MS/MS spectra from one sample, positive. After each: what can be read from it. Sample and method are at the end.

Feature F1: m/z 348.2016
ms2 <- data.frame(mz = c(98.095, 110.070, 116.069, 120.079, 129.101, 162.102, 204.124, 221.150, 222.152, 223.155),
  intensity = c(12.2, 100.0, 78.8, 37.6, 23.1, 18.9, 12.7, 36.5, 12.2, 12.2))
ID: Low-mass fragments fit 116.069 C5H10NO2+, 98.095 C6H12N+. Retention time: 4.8 min.

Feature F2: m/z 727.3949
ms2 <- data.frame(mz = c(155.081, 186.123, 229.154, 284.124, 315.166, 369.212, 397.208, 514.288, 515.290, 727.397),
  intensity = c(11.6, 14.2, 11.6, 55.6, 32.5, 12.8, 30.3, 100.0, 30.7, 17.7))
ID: Ion formula probably C32H55N8O11+. Retention time: 4.6 min.
Peaks:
  m/z 727.397 C32H55N8O11+ precursor
  m/z 186.123 C8H16N3O2+
  m/z 155.081 C7H11N2O2+

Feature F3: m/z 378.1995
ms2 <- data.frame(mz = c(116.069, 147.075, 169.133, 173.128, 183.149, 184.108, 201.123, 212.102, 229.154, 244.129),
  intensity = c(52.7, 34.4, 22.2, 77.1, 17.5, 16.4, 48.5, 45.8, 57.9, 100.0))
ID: Low-mass fragments fit 116.069 C5H10NO2+. Tentative formulas, best first: C19H28N3O5+ (100% of fragment height). Retention time: 4.8 min.

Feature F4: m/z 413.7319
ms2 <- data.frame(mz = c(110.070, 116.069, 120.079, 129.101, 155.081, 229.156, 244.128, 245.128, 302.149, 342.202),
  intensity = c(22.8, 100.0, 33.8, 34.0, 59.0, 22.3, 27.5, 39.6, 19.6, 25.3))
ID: Low-mass fragments fit 116.069 C5H10NO2+. Retention time: 4.6 min.

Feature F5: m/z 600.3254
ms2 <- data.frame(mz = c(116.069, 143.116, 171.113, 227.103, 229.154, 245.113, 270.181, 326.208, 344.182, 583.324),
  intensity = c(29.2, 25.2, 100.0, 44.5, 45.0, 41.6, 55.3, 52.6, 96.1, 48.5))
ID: Low-mass fragments fit 116.069 C5H10NO2+. Retention time: 6.1 min.

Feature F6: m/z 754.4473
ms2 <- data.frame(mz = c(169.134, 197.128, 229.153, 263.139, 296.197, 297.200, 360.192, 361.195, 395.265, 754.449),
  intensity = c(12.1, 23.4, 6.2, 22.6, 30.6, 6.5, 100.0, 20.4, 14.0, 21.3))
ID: Likely formula C39H59N7O8 ([M+H]+, ion C39H60N7O8+). Likely class: Polypeptides. Retention time: 5.8 min.
Peaks:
  m/z 754.449 C39H60N7O8+ precursor
  m/z 229.153 C11H21N2O3+
  m/z 169.134 C9H17N2O+
Candidates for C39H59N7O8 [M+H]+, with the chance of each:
  CC(C)C(N)C(=O)N1CCCC1C(=O)NC(C(=O)NC(C(=O)N1CCCC1C(=O)N1CCCC1C(=O)NC(Cc1ccccc1)C(=O)O)C(C)C)C(C)C (in silico): 12%
  other: 88%

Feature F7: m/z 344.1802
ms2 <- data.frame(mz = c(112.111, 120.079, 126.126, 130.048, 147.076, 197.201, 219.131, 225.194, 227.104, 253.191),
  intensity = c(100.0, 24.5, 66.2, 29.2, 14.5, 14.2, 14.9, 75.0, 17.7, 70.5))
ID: Ion formula probably C15H26N3O6+. The call may need more than this one scan. Retention time: 6.0 min.
Peaks:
  m/z 253.191 C14H25N2O2+ loss of CHNO4
  m/z 225.194 C13H25N2O+ loss of C2HNO5
  m/z 219.131 C9H19N2O4+ loss of C6H7NO2
  m/z 197.201 C12H25N2+ loss of C3HNO6
  m/z 147.076 C5H11N2O3+ loss of C10H15NO3
  m/z 130.048 C5H8NO3+
  m/z 126.126 C8H16N+
  m/z 120.079 C8H10N+
  m/z 112.111 C7H14N+
Candidates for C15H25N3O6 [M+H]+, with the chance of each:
  Val-Glu-Pro, CC(C)C(N)C(=O)NC(CCC(=O)O)C(=O)N1CCCC1C(=O)O: 40%
  Glu-Val-Pro, CC(C)C(NC(=O)C(N)CCC(=O)O)C(=O)N1CCCC1C(=O)O: 4%
  other: 56%

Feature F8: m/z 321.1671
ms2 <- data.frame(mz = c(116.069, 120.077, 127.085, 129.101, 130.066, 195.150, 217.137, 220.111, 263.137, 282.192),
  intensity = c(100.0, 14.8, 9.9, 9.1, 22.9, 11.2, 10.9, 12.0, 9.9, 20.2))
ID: Low-mass fragments fit 116.069 C5H10NO2+. Retention time: 5.4 min.

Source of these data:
Listed for the study as a whole: Xenorhabdus, Photorhabdus
Mass spectrometer: impact
Study design: UPLC-HRMS screen of 30 entomopathogenic bacterial strains of the genera Xenorhabdus and Photorhabdus. Culture extracts of each strain were measured alongside blanks and medium controls to compare their metabolite profiles.
Preparation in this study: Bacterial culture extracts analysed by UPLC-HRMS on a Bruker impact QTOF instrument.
Study: Xenorhabdus Photorhabdus GoetheUni
